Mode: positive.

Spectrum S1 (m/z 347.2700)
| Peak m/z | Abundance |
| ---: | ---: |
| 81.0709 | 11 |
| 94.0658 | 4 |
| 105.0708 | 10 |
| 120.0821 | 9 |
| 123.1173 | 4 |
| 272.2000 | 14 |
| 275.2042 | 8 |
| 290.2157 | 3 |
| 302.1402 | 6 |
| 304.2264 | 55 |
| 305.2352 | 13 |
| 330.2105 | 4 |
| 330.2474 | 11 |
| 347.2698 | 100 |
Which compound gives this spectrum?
Tentative formulas, best first: C21H35N2O2+ (score 0.90, explains 61%). The first would be C21H34N2O2 as [M+H]+. If C21H35N2O2+: assigned ions: 304.2264 C19H30NO2+, 272.2000 C18H26NO+, 123.1173 C9H15+, 105.0708 C8H9+, 94.0658 C6H8N+, 81.0709 C6H9+. RT = 207 s

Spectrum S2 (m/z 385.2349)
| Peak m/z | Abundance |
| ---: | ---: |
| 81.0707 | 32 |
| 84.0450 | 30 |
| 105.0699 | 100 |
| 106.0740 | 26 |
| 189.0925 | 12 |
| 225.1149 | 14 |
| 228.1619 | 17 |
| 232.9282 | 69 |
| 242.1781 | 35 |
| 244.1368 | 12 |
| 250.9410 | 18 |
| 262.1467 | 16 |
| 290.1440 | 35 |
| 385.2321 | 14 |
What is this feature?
Low-mass fragments fit 105.0699 C8H9+, 84.0450 C4H6NO+, 81.0707 C6H9+. RT = 209 s

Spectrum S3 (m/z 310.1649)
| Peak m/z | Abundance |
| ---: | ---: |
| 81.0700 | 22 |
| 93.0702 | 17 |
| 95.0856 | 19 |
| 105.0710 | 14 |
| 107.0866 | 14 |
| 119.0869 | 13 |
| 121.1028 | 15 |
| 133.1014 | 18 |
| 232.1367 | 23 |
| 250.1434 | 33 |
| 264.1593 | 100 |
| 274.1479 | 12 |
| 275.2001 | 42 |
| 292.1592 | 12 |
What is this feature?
Ion formula probably C16H24NO5+. This ion alone may not settle the call. RT = 215 s.
Peak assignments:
264.1593 C15H22NO3+
250.1434 C14H20NO3+
133.1014 C10H13+
95.0856 C7H11+
93.0702 C7H9+
81.0700 C6H9+

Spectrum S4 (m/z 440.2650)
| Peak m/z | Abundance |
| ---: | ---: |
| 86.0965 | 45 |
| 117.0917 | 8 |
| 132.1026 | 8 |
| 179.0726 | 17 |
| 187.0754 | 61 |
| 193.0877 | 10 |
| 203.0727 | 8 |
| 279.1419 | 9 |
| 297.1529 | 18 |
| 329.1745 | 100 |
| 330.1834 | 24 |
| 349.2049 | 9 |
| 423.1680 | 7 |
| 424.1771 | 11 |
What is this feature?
Ion formula probably C23H38NO7+. RT = 216 s.
Peak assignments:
330.1834 C20H26O4+•
329.1745 C20H25O4+
193.0877 C14H11N+•
187.0754 C12H11O2+
179.0726 C13H9N+•
117.0917 C6H13O2+

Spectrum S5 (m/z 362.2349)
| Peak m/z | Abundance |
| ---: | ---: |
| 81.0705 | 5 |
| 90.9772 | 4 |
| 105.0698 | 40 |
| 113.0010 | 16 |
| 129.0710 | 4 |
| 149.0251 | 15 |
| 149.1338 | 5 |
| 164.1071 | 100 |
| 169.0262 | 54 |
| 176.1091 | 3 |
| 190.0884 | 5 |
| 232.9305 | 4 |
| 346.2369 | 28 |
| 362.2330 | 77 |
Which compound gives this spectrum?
Low-mass fragments fit 105.0698 C8H9+, 81.0705 C6H9+. RT = 219 s

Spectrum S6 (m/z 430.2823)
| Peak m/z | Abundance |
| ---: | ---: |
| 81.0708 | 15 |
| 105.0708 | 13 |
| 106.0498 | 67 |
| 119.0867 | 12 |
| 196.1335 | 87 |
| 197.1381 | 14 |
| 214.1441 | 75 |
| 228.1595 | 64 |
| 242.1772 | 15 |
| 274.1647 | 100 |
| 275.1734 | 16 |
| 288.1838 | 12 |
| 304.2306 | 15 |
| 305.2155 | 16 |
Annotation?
Low-mass fragments fit 106.0498 C3H8NO3+, 105.0708 C8H9+, 81.0708 C6H9+. RT = 220 s

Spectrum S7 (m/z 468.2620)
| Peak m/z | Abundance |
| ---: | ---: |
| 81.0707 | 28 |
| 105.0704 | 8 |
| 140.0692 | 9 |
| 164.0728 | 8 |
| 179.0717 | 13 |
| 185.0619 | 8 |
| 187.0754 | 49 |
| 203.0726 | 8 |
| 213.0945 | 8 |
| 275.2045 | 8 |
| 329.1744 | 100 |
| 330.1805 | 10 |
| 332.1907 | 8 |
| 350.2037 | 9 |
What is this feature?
Low-mass fragments fit 105.0704 C8H9+, 81.0707 C6H9+. RT = 221 s

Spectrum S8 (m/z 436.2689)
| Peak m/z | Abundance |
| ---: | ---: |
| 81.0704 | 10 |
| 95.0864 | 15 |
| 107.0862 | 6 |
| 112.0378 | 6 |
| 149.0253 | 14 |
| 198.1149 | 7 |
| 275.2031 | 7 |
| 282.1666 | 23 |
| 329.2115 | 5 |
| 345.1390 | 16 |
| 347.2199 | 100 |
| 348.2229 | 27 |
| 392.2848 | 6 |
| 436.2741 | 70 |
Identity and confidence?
Low-mass fragments fit 107.0862 C8H11+, 95.0864 C7H11+, 81.0704 C6H9+. RT = 223 s

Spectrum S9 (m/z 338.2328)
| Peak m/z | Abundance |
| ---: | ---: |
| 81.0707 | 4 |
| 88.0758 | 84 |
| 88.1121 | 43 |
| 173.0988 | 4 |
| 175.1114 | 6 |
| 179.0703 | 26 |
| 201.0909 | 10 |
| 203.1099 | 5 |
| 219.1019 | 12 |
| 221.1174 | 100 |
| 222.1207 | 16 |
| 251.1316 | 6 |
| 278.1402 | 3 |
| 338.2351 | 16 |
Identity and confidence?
Ion formula probably C19H32NO4+. RT = 228 s.
Peak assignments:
338.2351 C19H32NO4+ precursor
221.1174 C13H17O3+
179.0703 C10H11O3+
175.1114 C12H15O+
88.1121 C5H14N+
88.0758 C4H10NO+

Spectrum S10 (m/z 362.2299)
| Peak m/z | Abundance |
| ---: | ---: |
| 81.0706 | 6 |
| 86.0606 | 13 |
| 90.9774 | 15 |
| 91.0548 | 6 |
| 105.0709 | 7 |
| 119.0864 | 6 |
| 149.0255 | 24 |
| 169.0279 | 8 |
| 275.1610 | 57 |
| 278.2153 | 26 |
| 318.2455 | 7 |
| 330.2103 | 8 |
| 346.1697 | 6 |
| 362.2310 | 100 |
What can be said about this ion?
Ion formula probably C19H33NNaO4+. This ion alone may not settle the call. RT = 230 s

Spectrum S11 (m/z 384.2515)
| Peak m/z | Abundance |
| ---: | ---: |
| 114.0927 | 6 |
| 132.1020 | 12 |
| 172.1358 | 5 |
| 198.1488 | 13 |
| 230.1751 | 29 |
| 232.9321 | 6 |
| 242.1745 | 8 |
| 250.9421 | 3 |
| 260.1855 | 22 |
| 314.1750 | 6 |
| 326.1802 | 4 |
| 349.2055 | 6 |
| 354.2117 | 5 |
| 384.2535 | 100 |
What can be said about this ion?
Ion formula probably C24H34NO3+. This scan alone may not settle the call. RT = 234 s.
Peak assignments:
384.2535 C24H34NO3+ precursor
314.1750 C19H24NO3+
242.1745 C13H24NO3+
230.1751 C12H24NO3+
198.1488 C11H20NO2+
132.1020 C6H14NO2+

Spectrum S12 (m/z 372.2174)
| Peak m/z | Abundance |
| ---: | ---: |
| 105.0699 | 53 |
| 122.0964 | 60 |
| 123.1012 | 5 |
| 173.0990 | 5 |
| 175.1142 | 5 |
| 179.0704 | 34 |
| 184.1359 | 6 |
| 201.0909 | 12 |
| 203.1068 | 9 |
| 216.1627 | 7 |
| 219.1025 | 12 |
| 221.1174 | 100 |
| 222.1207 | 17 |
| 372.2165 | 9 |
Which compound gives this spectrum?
Low-mass fragments fit 122.0964 C8H12N+, 105.0699 C8H9+. RT = 235 s

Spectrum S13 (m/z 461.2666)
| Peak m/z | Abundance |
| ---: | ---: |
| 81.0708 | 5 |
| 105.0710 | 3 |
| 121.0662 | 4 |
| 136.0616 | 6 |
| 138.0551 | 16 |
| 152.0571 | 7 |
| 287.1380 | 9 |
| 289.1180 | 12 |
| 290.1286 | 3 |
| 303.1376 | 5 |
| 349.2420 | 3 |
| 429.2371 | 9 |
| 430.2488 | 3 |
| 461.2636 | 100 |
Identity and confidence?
Low-mass fragments fit 81.0708 C6H9+. RT = 235 s

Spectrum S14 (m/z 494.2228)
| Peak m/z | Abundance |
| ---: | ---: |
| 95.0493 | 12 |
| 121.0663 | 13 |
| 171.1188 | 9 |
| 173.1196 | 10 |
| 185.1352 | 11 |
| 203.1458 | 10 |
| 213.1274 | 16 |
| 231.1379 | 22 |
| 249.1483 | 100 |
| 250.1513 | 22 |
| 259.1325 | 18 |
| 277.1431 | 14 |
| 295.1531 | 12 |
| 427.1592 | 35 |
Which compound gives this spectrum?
Low-mass fragments fit 95.0493 C6H7O+. RT = 236 s

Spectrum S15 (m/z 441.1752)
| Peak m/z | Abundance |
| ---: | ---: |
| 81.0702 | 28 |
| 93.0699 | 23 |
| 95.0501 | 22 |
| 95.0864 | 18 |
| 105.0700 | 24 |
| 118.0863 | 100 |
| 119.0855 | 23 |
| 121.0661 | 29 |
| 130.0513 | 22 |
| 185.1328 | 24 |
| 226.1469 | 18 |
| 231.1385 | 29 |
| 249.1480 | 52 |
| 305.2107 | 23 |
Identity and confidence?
Low-mass fragments fit 119.0855 C9H11+, 118.0863 C5H12NO2+, 105.0700 C8H9+, 95.0864 C7H11+, 95.0501 C6H7O+, 93.0699 C7H9+, 81.0702 C6H9+. RT = 236 s

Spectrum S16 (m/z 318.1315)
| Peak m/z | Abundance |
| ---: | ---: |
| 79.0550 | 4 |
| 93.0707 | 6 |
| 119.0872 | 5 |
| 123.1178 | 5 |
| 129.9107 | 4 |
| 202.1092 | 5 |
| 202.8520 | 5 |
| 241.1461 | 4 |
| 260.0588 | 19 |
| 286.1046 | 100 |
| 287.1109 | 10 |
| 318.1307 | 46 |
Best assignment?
Ion formula probably C15H21NNaO5+. RT = 237 s.
Peak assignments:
318.1307 C15H21NNaO5+ precursor
286.1046 C14H17NNaO4+
123.1178 C9H15+
93.0707 C7H9+
79.0550 C6H7+

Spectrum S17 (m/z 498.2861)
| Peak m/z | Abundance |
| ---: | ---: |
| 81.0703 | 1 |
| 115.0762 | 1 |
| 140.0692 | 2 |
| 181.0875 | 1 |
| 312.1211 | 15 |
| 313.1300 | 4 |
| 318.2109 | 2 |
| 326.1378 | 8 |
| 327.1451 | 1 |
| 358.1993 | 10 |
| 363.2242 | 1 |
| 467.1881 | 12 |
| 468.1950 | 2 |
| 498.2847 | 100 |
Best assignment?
Low-mass fragments fit 115.0762 C6H11O2+, 81.0703 C6H9+. RT = 238 s

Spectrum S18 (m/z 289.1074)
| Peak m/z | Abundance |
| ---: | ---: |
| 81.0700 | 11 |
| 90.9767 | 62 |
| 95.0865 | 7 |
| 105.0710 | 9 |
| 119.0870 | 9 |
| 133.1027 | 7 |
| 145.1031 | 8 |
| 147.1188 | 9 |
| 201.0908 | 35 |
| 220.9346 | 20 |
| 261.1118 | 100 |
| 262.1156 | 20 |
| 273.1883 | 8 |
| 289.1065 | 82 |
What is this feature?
Precursor loses CO to 261.1118. Low-mass fragments fit 95.0865 C7H11+, 81.0700 C6H9+. RT = 238 s

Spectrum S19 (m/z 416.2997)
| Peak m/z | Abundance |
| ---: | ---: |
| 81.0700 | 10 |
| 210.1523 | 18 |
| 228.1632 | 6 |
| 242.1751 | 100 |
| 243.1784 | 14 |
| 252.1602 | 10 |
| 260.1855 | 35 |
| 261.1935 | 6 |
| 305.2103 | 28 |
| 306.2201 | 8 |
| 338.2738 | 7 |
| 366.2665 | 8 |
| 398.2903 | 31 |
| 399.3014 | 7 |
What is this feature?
Ion C22H42NO6+, likely [M+H]+ of C22H41NO6; structure open. RT = 239 s.
Peak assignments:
398.2903 C22H40NO5+
305.2103 C19H29O3+
260.1855 C13H26NO4+
242.1751 C13H24NO3+
81.0700 C6H9+

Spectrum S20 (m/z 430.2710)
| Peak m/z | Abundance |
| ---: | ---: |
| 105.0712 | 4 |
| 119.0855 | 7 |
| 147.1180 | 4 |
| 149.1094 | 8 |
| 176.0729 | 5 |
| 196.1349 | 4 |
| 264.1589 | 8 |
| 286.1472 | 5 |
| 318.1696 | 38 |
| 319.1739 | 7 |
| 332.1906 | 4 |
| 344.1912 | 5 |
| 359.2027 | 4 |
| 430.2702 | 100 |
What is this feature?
Ion formula probably C25H32N7+. RT = 239 s.
Peak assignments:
430.2702 C25H32N7+ precursor
318.1696 C19H20N5+
286.1472 C20H18N2+•
119.0855 C9H11+

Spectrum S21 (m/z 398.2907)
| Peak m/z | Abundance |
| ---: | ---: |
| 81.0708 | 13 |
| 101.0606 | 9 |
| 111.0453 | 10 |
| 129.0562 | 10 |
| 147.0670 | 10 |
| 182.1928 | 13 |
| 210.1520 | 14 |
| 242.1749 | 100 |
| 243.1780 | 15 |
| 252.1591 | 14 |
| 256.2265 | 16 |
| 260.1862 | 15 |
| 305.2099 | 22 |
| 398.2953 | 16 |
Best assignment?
Ion formula probably C22H40NO5+. RT = 240 s.
Peak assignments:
305.2099 C19H29O3+
260.1862 C13H26NO4+
256.2265 C15H30NO2+
252.1591 C14H22NO3+
242.1749 C13H24NO3+
101.0606 C5H9O2+
81.0708 C6H9+

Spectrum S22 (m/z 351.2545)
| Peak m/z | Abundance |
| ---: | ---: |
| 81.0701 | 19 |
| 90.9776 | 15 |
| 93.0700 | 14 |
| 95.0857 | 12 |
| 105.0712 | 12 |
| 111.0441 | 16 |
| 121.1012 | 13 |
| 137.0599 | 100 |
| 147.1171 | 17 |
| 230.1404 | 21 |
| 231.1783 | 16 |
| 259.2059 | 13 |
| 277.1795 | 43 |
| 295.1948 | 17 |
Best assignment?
Tentatively the lipid MG 18:4 (C21H34O4, [M+H]+). RT = 244 s.
Peak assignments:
277.1795 C17H25O3+
259.2059 C18H27O+
147.1171 C11H15+
137.0599 C8H9O2+
121.1012 C9H13+
111.0441 C6H7O2+
95.0857 C7H11+
93.0700 C7H9+
81.0701 C6H9+

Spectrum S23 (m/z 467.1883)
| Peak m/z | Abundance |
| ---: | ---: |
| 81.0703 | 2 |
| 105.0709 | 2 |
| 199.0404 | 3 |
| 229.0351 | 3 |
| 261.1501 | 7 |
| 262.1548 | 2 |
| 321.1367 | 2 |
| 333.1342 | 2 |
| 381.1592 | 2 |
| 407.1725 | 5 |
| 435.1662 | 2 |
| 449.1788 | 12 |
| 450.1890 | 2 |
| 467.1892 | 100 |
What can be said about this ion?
Ion formula probably C21H32NaO10+. RT = 244 s.
Peak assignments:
467.1892 C21H32NaO10+ precursor
449.1788 C21H30NaO9+
407.1725 C21H27O8+
333.1342 C18H21O6+
261.1501 C16H21O3+
229.0351 C9H9O7+
105.0709 C8H9+
81.0703 C6H9+

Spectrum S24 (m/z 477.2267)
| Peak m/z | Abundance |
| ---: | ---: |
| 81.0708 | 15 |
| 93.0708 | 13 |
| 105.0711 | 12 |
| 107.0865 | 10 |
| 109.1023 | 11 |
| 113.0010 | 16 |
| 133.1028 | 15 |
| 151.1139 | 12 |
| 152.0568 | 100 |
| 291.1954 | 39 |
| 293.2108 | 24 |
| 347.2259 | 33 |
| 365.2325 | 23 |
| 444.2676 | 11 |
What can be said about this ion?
Low-mass fragments fit 107.0865 C8H11+, 93.0708 C7H9+, 81.0708 C6H9+. RT = 249 s

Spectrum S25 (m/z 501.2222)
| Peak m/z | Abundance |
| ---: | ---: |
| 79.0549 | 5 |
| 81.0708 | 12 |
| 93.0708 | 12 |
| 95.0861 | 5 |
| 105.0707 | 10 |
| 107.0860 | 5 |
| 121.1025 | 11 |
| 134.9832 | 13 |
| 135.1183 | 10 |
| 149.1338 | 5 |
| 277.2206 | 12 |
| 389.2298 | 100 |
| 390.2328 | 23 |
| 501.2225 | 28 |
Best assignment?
Low-mass fragments fit 107.0860 C8H11+, 105.0707 C8H9+, 93.0708 C7H9+, 81.0708 C6H9+, 79.0549 C6H7+. RT = 262 s

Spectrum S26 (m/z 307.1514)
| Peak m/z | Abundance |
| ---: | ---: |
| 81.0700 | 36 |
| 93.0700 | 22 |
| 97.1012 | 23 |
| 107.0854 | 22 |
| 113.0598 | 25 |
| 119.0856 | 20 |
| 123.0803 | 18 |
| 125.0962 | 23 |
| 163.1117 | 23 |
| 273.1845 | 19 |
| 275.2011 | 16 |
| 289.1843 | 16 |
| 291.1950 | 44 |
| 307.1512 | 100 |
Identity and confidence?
Ion formula probably C15H24NaO5+. RT = 263 s.
Peak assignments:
307.1512 C15H24NaO5+ precursor
163.1117 C11H15O+
125.0962 C8H13O+
123.0803 C8H11O+
119.0856 C9H11+
113.0598 C6H9O2+
107.0854 C8H11+
97.1012 C7H13+
93.0700 C7H9+
81.0700 C6H9+

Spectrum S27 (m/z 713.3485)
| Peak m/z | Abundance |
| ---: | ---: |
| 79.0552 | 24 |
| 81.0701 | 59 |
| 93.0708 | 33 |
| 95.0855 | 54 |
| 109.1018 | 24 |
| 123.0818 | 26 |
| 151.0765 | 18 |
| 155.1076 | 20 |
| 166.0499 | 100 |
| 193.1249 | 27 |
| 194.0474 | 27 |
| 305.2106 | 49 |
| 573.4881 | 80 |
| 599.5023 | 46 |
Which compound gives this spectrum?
Low-mass fragments fit 155.1076 C9H15O2+, 109.1018 C8H13+, 95.0855 C7H11+, 93.0708 C7H9+, 81.0701 C6H9+, 79.0552 C6H7+. RT = 271 s

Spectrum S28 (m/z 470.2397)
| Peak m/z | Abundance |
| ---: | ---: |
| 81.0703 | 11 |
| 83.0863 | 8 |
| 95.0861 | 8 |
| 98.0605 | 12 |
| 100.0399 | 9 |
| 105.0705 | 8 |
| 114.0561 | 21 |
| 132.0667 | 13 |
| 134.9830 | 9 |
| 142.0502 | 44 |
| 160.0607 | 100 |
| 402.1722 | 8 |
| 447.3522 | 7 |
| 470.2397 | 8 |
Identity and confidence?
Ion formula probably C23H36NO9+. RT = 273 s.
Peak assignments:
470.2397 C23H36NO9+ precursor
160.0607 C6H10NO4+
142.0502 C6H8NO3+
105.0705 C8H9+
100.0399 C4H6NO2+
98.0605 C5H8NO+
95.0861 C7H11+
83.0863 C6H11+
81.0703 C6H9+

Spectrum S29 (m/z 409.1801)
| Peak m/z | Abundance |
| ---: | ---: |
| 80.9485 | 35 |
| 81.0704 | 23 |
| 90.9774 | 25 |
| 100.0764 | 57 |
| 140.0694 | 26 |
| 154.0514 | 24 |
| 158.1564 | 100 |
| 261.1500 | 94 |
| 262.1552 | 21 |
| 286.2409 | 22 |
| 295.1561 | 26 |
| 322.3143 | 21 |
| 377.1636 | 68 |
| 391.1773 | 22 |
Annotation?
Low-mass fragments fit 100.0764 C5H10NO+, 81.0704 C6H9+. RT = 273 s

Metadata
Organism: Zea mays with Bacillus subtilis
Mass spectrometer: Q-Exactive
Study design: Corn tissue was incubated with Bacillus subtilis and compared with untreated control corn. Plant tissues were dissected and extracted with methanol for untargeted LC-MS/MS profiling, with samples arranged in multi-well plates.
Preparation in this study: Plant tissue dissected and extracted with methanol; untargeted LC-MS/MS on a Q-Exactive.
Material: corn plant tissue
Extract: methanol
Treatment: Bacillus subtilis inoculation
Title: Corn-Bacillus Interaction V
